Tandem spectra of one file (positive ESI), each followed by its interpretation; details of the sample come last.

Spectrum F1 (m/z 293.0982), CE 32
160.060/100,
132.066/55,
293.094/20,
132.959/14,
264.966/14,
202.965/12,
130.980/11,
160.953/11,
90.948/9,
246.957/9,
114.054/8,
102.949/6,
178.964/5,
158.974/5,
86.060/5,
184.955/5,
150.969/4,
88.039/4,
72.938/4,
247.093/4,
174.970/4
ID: [M+H]+ of C10H16N2O8; best candidate, uncertain: EDTA, O=C(O)CN(CCN(CC(=O)O)CC(=O)O)CC(=O)O. Class: Carboxylic acids and derivatives. The spectrum may be mixed. Retention 83 s.
Candidates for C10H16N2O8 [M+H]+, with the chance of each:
  EDTA, O=C(O)CN(CCN(CC(=O)O)CC(=O)O)CC(=O)O: 59%
  CN(CCN(C)C(C(=O)O)C(=O)O)C(C(=O)O)C(=O)O: 4%
  C=COON(CCN(CC(=O)O)CC(=O)O)OOC=C: 4%
  O=COCN(CCN(CC(=O)O)CC(=O)O)CC(=O)O: 3%
  O=CC(O)N(CCN(CC(=O)O)CC(=O)O)CC(=O)O: 3%
  other: 27%
Assigned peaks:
  247.093 C9H15N2O6+
  160.060 C6H10NO4+
  132.066 C5H10NO3+
  114.054 C5H8NO2+
  88.039 C3H6NO2+
  86.060 C4H8NO+

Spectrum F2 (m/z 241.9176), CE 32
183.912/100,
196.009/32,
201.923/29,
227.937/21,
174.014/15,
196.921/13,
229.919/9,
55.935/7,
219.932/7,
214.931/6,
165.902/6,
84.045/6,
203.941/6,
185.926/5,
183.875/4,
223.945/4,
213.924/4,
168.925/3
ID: Reads as inorganic or metal-containing ion. The spectrum may be mixed. Retention 83 s.

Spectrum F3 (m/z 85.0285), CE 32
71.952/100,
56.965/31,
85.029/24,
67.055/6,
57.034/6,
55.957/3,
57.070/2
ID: Best ion formula, uncertain: C4H5O2+. This scan alone may not settle the call. The spectrum may be mixed. Retention 83 s.

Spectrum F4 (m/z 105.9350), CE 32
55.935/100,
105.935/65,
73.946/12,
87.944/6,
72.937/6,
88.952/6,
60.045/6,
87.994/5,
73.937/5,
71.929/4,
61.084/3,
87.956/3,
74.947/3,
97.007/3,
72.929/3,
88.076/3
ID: Reads as inorganic or metal-containing ion. Retention 84 s.

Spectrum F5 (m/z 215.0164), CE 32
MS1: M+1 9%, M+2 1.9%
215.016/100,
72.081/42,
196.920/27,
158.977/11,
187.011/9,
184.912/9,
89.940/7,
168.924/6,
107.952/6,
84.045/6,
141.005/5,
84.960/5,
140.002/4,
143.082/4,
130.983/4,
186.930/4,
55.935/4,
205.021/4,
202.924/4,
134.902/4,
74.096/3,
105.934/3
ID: Best ion formula, uncertain: C6H8NaO7+. Another ion of the same compound would help confirm this. Retention 84 s.

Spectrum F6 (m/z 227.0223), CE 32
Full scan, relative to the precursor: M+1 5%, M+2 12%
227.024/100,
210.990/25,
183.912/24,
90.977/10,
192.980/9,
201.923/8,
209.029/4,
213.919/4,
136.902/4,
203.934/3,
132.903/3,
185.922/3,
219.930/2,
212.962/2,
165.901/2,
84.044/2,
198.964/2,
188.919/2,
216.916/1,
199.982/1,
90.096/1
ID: Reads as inorganic or metal-containing ion. Retention 84 s.

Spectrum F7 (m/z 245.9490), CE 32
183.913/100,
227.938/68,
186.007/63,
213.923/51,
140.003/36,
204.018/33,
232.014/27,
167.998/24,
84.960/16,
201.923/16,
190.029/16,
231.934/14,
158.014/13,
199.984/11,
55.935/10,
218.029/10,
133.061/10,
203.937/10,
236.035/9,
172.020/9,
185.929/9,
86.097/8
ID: Reads as inorganic or metal-containing ion. The spectrum may be mixed. Retention 84 s.

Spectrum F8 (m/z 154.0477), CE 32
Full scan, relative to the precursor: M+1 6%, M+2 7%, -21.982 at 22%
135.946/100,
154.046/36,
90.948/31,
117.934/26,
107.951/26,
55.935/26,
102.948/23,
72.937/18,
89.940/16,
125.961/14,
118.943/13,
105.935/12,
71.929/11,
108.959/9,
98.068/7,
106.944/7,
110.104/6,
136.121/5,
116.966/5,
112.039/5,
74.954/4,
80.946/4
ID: The ion is C5H9NNaO3+. Another ion of the same compound would help confirm this. Much of the strong signal is not assigned to this ion. Retention 84 s.

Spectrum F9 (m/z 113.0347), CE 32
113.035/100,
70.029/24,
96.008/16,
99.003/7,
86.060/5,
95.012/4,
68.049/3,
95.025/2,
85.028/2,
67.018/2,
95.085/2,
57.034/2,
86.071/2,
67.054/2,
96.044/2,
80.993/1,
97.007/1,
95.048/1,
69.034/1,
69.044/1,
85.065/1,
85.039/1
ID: [M+H]+ of C4H4N2O2; best candidate, uncertain: Uracil, O=c1cc[nH]c(=O)[nH]1. The spectrum may be mixed. Retention 85 s.
Candidates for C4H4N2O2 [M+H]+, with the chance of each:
  Uracil, O=c1cc[nH]c(=O)[nH]1: 67%
  other: 33%
Assigned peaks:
  113.035 precursor
  96.008 C4H2NO2+
  95.025 C4H3N2O+
  85.039 C3H5N2O+
  70.029 C3H4NO+
  69.044 C3H5N2+
  57.034 C3H5O+

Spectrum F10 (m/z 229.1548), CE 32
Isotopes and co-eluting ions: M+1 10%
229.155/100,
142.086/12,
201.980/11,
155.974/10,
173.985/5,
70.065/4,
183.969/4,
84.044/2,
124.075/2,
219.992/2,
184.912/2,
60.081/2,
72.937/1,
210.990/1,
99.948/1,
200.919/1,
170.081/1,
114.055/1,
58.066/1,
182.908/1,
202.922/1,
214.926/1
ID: Best ion formula, uncertain: C11H21N2O3+. Retention 85 s.

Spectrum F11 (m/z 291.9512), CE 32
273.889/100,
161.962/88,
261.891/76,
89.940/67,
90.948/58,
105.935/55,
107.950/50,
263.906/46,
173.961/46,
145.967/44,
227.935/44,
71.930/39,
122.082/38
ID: Reads as inorganic or metal-containing ion. Retention 86 s.

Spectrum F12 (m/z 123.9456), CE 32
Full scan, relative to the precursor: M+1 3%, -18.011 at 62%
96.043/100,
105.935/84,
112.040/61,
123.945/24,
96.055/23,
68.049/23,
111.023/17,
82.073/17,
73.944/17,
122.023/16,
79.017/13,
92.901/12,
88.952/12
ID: Likely iron adduct ion: FeH4O4+. Retention 86 s.

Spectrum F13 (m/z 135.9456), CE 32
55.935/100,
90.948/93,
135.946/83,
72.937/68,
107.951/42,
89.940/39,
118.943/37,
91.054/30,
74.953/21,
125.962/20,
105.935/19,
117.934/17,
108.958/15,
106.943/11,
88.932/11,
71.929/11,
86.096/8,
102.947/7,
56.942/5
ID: Reads as inorganic or metal-containing ion. The spectrum may be mixed. Retention 86 s.

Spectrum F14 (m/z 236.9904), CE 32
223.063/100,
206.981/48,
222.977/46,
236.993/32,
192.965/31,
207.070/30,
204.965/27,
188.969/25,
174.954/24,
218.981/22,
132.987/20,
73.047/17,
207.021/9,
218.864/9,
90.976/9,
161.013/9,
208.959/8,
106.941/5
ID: Reads as inorganic or metal-containing ion. The spectrum may be mixed. Retention 86 s.

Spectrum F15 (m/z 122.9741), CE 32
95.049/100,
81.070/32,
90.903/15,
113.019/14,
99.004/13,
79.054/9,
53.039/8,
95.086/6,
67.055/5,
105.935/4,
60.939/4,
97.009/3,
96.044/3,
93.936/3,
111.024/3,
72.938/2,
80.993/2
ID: No confident match or formula. The spectrum may be mixed. Retention 86 s.

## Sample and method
Organism or sample type: Homo sapiens
Mass spectrometer: Thermo Q Exactive HF-X Orbitrap
Study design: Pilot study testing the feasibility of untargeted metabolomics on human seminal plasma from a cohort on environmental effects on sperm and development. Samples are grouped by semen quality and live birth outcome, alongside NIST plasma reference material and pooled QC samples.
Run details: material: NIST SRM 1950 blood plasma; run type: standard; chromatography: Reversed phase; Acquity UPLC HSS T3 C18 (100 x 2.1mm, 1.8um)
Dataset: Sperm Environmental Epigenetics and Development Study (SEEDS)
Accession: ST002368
